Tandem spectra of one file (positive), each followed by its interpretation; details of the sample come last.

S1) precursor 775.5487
603.5283/100
537.4966/33
604.5363/32
605.5409/28
423.2971/23
101.0569/23
145.1364/14
265.2499/13 <C18H33O+>
758.5294/13
396.2147/12
422.7047/12
619.4201/12
700.4340/12
345.1786/11
395.0923/11
442.2924/11
634.1752/11
289.1966/11
573.3636/11
697.4155/11
269.0742/10
270.0120/10
308.2390/10
338.0944/10
271.0715/10
309.2667/10
313.2303/10
422.2951/10
Best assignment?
Ion formula probably C42H80O10P+. Eluted at 28.4 min.

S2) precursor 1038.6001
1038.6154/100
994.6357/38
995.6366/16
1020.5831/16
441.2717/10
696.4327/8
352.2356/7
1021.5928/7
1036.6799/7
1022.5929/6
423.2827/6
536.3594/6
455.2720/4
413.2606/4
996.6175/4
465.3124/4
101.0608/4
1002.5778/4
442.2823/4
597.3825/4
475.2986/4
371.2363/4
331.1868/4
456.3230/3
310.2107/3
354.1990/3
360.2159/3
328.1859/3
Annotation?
Precursor loses H2O to 1020.5831, 2 H2O to 1002.5778. By mass alone: 101.0608 C5H9O2+. Eluted at 28.1 min.

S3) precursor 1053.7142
1036.6799/100 <C53H94N7O13+ loss of NH3>
1037.6864/81 <C52H93N8O13+ loss of CH4>
685.4413/43
1038.6960/34
483.3392/26
441.2719/25
370.2584/23
596.4170/21
328.1850/19
686.4574/15
360.2103/14
1039.6582/14
484.3484/14
459.2807/10
695.4932/10
352.2401/10
342.2066/8
353.2441/8
1018.6127/8
614.4249/8
368.2266/7
460.2661/7
283.1786/7 <C18H23N2O+>
554.3596/7
372.3161/7 <C20H42N3O3+>
578.4034/7
696.4951/7
526.3356/6
What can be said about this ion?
Tentatively Pumilacidin B, CC(C)CCCCCCCCCC1CC(=O)NC(CCC(=O)O)C(=O)NC(CC(C)C)C(=O)NC(CC(C)C)C(=O)NC(CC(C)C)C(=O)NC(CC(=O)O)C(=O)NC(CC(C)C)C(=O)NC(C(C)C)C(=O)O1 or a related isomer (C53H93N7O13, [M+NH4]+). Likely class: Peptidomimetics. Estimated probability 0.51. Eluted at 28.0 min.
Possible structures for C53H93N7O13 [M+NH4]+ (probability): 0.07 Surfactin C, CC(C)CCCCCCCCCC1CC(O)=NC(CCC(=O)O)C(O)=NC(CC(C)C)C(O)=NC(CC(C)C)C(O)=NC(C(C)C)C(O)=NC(CC(=O)O)C(O)=NC(CC(C)C)C(O)=NC(CC(C)C)C(=O)O1 | 0.06 [Ile7]-surfactin, CCC(C)C1NC(=O)C(CC(C)C)NC(=O)C(CC(=O)O)NC(=O)C(C(C)C)NC(=O)C(CC(C)C)NC(=O)C(CC(C)C)NC(=O)C(CCC(=O)O)NC(=O)CC(CCCCCCCCCC(C)C)OC1=O | 0.04 Pumilacidin B, CC(C)CCCCCCCCCC1CC(=O)NC(CCC(=O)O)C(=O)NC(CC(C)C)C(=O)NC(CC(C)C)C(=O)NC(CC(C)C)C(=O)NC(CC(=O)O)C(=O)NC(CC(C)C)C(=O)NC(C(C)C)C(=O)O1 | 0.04 CCCCCCCCCCCC1CC(=O)NC(CCC(=O)OC)C(=O)NC(CC(C)C)C(=O)NC(CC(C)C)C(=O)NC(C(C)C)C(=O)NC(CC(=O)O)C(=O)NC(CC(C)C)C(=O)NC(CC(C)C)C(=O)O1 | 0.79 something else

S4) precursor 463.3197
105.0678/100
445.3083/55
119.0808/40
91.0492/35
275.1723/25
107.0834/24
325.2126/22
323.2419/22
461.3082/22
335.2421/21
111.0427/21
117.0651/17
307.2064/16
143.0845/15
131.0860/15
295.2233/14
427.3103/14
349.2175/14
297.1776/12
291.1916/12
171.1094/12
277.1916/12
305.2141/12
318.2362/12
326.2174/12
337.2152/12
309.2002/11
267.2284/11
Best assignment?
Precursor loses H2O to 445.3083. Candidate ion formulas, none certain: C26H43N2O5+ (score 0.36, explains 91%); C23H47N2O5S+ (score 0.30, explains 92%). Eluted at 27.8 min.

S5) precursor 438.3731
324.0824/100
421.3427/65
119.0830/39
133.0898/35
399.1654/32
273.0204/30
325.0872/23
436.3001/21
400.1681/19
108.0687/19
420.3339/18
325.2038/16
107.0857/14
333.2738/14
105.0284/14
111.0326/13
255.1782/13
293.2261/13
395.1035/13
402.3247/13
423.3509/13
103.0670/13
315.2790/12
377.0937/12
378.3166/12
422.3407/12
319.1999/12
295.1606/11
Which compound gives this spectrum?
Precursor loses NH3 to 421.3427. By mass alone: 107.0857 C8H11+. Eluted at 28.5 min.

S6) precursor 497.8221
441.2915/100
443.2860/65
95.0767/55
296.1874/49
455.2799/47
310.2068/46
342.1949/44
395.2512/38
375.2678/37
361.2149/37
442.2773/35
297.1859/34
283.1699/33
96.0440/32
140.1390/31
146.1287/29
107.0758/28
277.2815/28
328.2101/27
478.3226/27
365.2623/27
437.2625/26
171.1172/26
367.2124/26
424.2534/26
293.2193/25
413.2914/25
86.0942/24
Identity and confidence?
By mass alone: 146.1287 C6H16N3O+, 86.0942 C5H12N+. Commonly read as 86.0942 (leucine or isoleucine immonium), though other structures fit. Eluted at 28.1 min.

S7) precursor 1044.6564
1044.6498/100 <C52H91N7NaO13+ (precursor)>
707.4274/15
800.4718/10
708.4282/8
931.5658/6
932.5713/5
594.3423/3
801.4759/3
463.2494/2
595.3353/2
819.4909/2
709.4402/2
798.5159/2
728.4969/1
657.4637/1
1026.6558/1
756.4772/1
634.4276/1
575.3505/1
685.4636/1
797.5246/1
914.5770/1
320.2245/1 <C13H30N5O4+>
937.8456/1
1027.6387/1
802.4626/1
905.1796/1
481.2670/1
Best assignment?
[M+Na]+ of C52H91N7O13; probably Surfactin B, CC(C)CCCCCCCCC1CC(=O)NC(CCC(=O)O)C(=O)NC(CC(C)C)C(=O)NC(CC(C)C)C(=O)NC(C(C)C)C(=O)NC(CC(=O)O)C(=O)NC(CC(C)C)C(=O)NC(CC(C)C)C(=O)O1 or a near isomer. Likely class: Peptidomimetics. Estimated probability 0.82. Eluted at 28.7 min.
Possible structures for C52H91N7O13 [M+Na]+ (probability): 0.07 Surfactin B, CC(C)CCCCCCCCC1CC(=O)NC(CCC(=O)O)C(=O)NC(CC(C)C)C(=O)NC(CC(C)C)C(=O)NC(C(C)C)C(=O)NC(CC(=O)O)C(=O)NC(CC(C)C)C(=O)NC(CC(C)C)C(=O)O1 | 0.05 CCC(C)C1NC(=O)C(CC(C)C)NC(=O)C(CC(=O)O)NC(=O)C(C(C)C)NC(=O)C(CC(C)C)NC(=O)C(CC(C)C)NC(=O)C(CCC(=O)O)NC(=O)CC(CCCCCCCCC(C)C)OC1=O | 0.05 Surfactin, CCCCCCCCCCCC1CC(=O)NC(CCC(=O)O)C(=O)NC(CC(C)C)C(=O)NC(CC(C)C)C(=O)NC(C(C)C)C(=O)NC(CC(=O)O)C(=O)NC(CC(C)C)C(=O)NC(CC(C)C)C(=O)O1 | 0.05 CCC(C)CCCCCCCC1CC(=O)NC(CCC(=O)O)C(=O)NC(CC(C)C)C(=O)NC(CC(C)C)C(=O)NC(C(C)C)C(=O)NC(CC(=O)O)C(=O)NC(CC(C)C)C(=O)NC(CC(C)C)C(=O)O1 | 0.03 CC(C)CCCCCCCCCC1CC(=O)NC(CC(=O)O)C(=O)NC(CC(C)C)C(=O)NC(CC(C)C)C(=O)NC(C(C)C)C(=O)NC(C(C)C)C(=O)NC(CCC(=O)O)C(=O)NC(CC(C)C)C(=O)O1 | 0.75 something else

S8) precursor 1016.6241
1016.6187/100 <C50H87N7NaO13+ (precursor)>
772.4440/4
707.4285/4
903.5378/4
773.4546/2
904.5378/2
700.4601/2
708.4264/2
594.3399/2
463.2468/1
709.4389/1
790.4415/1
391.2641/1
944.6528/1
629.4257/1
701.4447/1
988.6370/1 <C49H87N7NaO12+ loss of CO>
774.4543/1
791.4556/1
595.3596/1
481.2611/1
320.2213/1
998.5909/1
What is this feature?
Ion formula probably C50H87N7NaO13+. A better scan would help confirm this. Estimated probability 0.77. Eluted at 28.1 min.
Possible structures for C50H87N7O13 [M+Na]+ (probability): 0.10 Lipopeptide NO, CC(C)CCCCCCC1CC(=O)NC(CCC(=O)O)C(=O)NC(CC(C)C)C(=O)NC(CC(C)C)C(=O)NC(C(C)C)C(=O)NC(CC(=O)O)C(=O)NC(CC(C)C)C(=O)NC(CC(C)C)C(=O)O1 | 0.06 CCCCCCCCCC1CC(=O)NC(CCC(=O)O)C(=O)NC(CC(C)C)C(=O)NC(CC(C)C)C(=O)NC(C(C)C)C(=O)NC(CC(=O)O)C(=O)NC(CC(C)C)C(=O)NC(CC(C)C)C(=O)O1 | 0.84 something else

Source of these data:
Species: Bacillus velezensis
Acquired on: micrOTOF-Q II
Preparation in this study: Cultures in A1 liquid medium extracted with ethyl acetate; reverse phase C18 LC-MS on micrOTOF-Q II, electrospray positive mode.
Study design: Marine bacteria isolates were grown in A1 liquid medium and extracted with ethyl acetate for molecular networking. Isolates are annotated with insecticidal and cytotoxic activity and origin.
Material: bacterial culture extract
Method: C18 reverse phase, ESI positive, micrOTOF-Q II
Extract: ethyl acetate
Medium: A1 liquid medium
Insecticidal activity class: C
Data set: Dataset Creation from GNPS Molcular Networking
Keywords: Marine, Bacteria
